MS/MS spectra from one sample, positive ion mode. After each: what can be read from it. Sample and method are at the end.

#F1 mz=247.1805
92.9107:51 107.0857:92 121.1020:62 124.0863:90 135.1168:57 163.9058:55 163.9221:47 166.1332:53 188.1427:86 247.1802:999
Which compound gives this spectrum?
Tentative composition C15H23N2O+. Confidence 0.81. Eluted at 8.0 min.
Possible structures for C15H22N2O [M+H]+ (probability): 3-(1-adamantyl)-3-cyano-N-methylpropanamide, CNC(=O)CC(C#N)C12CC3CC(CC(C3)C1)C2: 0.11; other: 0.89

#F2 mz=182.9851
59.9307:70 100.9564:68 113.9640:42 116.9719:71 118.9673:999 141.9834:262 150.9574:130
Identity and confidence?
Likely inorganic or metal-containing ion. Confidence 0.80. Eluted at 8.0 min.

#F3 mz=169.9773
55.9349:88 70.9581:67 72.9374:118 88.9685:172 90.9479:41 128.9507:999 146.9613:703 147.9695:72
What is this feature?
Likely inorganic or metal-containing ion. Confidence 0.80. Eluted at 8.0 min.

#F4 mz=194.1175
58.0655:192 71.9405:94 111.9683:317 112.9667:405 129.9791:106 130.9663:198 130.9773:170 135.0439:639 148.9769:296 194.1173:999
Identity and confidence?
Precursor loses C3H9N to 135.0439. Ion C11H16NO2+, likely [M]+ of C11H16NO2; structure open. Eluted at 8.0 min.

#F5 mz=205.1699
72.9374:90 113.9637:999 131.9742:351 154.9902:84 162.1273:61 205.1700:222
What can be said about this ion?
Tentative composition C13H21N2+. This spectrum alone may not be enough to confirm it. Much of the strong signal is not assigned to this ion. Eluted at 8.0 min.

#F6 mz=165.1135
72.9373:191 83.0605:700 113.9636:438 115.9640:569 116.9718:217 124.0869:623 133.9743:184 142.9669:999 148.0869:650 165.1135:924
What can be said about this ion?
Precursor loses NH3 to 148.0869. Tentative composition C8H13N4+. Eluted at 8.0 min.

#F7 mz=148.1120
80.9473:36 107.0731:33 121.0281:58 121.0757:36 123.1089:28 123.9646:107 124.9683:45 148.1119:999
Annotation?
The ion is C10H14N+. Possibly formed in the source. Eluted at 8.1 min.

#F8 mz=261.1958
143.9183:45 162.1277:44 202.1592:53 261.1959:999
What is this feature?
Ion C16H25N2O+, likely [M+H]+ of C16H24N2O; structure open. Confidence 0.74. Eluted at 8.1 min.
Possible structures for C16H24N2O [M+H]+ (probability): CC(=NO)C(C)(C)N1CCC(c2ccccc2)CC1: 0.23; CC1CC2CC3=C(CCC(=O)N3)C3(C1)NCCCC23: 0.04; other: 0.73

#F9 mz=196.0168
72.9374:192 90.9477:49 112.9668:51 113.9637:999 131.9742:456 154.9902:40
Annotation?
Likely inorganic or metal-containing ion. Confidence 0.80. Eluted at 8.1 min.

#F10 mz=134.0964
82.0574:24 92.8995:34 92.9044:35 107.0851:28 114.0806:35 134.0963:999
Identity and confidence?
Precursor loses HCN to 107.0851. Tentative composition C9H12N+. Eluted at 8.1 min.

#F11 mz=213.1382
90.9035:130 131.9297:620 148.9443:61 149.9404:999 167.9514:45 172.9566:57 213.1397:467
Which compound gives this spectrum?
Likely inorganic or metal-containing ion. Confidence 0.80. Eluted at 8.2 min.

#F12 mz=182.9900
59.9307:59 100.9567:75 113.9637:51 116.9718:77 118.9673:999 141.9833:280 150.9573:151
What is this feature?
Likely inorganic or metal-containing ion. Confidence 0.80. Eluted at 8.2 min.

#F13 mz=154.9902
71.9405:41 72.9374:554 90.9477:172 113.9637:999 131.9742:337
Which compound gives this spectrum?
Likely inorganic or metal-containing ion. Confidence 0.80. Eluted at 8.2 min.

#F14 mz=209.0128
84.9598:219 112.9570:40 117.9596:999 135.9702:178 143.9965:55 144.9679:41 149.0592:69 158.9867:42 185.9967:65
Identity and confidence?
Likely inorganic or metal-containing ion. Confidence 0.80. Eluted at 8.3 min.

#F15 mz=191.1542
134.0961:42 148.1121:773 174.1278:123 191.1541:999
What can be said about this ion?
Precursor loses NH3 to 174.1278. Ion C12H19N2+, likely [M+H]+ of C12H18N2; structure open. Confidence 0.89. Eluted at 8.3 min.

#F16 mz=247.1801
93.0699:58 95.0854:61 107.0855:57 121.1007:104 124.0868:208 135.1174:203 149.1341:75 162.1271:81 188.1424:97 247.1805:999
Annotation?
Tentative composition C15H23N2O+. A better scan would help confirm this. Confidence 0.87. Eluted at 8.3 min.

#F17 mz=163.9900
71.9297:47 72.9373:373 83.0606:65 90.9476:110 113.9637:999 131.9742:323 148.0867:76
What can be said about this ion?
Likely inorganic or metal-containing ion. Confidence 0.80. Eluted at 8.3 min.

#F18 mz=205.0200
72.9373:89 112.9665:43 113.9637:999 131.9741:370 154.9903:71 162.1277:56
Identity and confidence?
Likely inorganic or metal-containing ion. Confidence 0.80. Eluted at 8.3 min.

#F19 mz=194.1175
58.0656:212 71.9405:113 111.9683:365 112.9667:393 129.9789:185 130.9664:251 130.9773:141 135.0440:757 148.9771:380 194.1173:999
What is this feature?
Precursor loses C3H9N to 135.0440. Ion C11H16NO2+, likely [M]+ of C11H16NO2; structure open. Eluted at 8.4 min.

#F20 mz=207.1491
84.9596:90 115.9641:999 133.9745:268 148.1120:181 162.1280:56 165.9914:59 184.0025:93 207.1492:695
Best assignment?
Fragments with one fitting formula: 162.1280 C11H16N+, 148.1120 C10H14N+. Formula: undetermined. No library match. Eluted at 8.4 min.

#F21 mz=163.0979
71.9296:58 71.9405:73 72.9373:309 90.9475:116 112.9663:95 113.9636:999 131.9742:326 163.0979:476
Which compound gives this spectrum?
Tentative composition C8H11N4+. This spectrum alone may not be enough to confirm it. Much of the strong signal is not assigned to this ion. Eluted at 8.4 min.

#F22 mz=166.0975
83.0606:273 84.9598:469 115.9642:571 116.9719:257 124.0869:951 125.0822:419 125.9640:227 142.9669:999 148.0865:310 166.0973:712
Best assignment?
Precursor loses H2O to 148.0865, C2H2O to 124.0869. Ion C8H12N3O+, likely [M+H]+ of C8H11N3O; structure open. Eluted at 8.4 min.

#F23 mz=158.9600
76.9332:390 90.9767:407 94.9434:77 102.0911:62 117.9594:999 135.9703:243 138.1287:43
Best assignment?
Likely inorganic or metal-containing ion. Confidence 0.80. Eluted at 8.4 min.

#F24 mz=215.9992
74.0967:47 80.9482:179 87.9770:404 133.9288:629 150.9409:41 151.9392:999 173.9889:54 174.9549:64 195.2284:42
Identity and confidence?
Likely inorganic or metal-containing ion. Confidence 0.80. Eluted at 8.4 min.

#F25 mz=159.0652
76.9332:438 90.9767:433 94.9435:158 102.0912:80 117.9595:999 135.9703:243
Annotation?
Likely inorganic or metal-containing ion. Confidence 0.80. Eluted at 8.4 min.

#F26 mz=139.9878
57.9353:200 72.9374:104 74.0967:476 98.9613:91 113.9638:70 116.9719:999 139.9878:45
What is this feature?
Likely inorganic or metal-containing ion. A better scan would help confirm this. Confidence 0.78. Eluted at 8.4 min.

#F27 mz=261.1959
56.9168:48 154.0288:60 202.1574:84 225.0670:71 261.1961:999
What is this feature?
Tentative composition C16H25N2O+. A better scan would help confirm this. Eluted at 8.4 min.

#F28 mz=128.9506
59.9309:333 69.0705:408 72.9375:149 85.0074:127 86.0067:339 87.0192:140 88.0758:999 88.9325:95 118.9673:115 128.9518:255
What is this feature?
Likely inorganic or metal-containing ion. A better scan would help confirm this. Confidence 0.78. Eluted at 8.5 min.

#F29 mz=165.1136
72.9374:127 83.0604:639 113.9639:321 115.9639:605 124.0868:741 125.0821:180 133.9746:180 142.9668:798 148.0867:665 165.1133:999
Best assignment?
Precursor loses NH3 to 148.0867. Tentative composition C8H13N4+. Eluted at 8.5 min.

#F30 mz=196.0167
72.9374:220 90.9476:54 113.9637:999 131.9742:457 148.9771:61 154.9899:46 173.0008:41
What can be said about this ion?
Likely inorganic or metal-containing ion. Confidence 0.80. Eluted at 8.6 min.

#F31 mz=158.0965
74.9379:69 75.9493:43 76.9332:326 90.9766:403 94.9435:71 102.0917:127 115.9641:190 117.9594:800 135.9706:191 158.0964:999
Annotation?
Likely inorganic or metal-containing ion. Confidence 0.80. Eluted at 8.6 min.

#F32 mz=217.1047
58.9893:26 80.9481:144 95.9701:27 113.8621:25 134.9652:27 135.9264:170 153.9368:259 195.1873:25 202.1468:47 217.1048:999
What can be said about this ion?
Likely inorganic or metal-containing ion. Confidence 0.80. Eluted at 8.6 min.

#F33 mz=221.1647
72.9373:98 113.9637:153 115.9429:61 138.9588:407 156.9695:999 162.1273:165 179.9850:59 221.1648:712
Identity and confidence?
Likely inorganic or metal-containing ion. Confidence 0.80. Eluted at 8.7 min.

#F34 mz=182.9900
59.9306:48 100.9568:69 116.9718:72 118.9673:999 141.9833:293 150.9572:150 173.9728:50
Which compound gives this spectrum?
Likely inorganic or metal-containing ion. Confidence 0.80. Eluted at 8.7 min.

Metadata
Sample origin: Rattus norvegicus
Instrument: Q Exactive
Run details: setting: site MI; material: cecum; method: C18 reverse phase, positive mode, Q Exactive; extract: 50% MeOH
Dataset: CMI - SEED - Cecum Metabolomics
Tags: rat, cecum, SEED, CMI
